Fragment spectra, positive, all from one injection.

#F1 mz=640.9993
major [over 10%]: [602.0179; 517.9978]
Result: Likely inorganic or metal-containing ion. This scan alone may not settle the call. Elutes at 4 s.

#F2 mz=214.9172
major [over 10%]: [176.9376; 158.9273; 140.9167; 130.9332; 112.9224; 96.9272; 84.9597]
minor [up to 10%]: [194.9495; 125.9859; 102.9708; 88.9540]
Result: Likely inorganic or metal-containing ion. Elutes at 12 s.

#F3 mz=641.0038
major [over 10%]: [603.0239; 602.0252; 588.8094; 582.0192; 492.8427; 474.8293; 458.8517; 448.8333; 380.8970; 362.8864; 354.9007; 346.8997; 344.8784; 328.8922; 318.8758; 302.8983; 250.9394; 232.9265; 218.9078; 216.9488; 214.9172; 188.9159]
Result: Likely inorganic or metal-containing ion. Elutes at 11 s.

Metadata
Organism or sample type: Homo sapiens
Mass spectrometer: maXis
Preparation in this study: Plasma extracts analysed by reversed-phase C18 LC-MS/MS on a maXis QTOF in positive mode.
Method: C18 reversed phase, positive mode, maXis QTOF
Material: blood plasma
Title: ONR - Human-Plasma - QTOF
Tags: human, plasma
MassIVE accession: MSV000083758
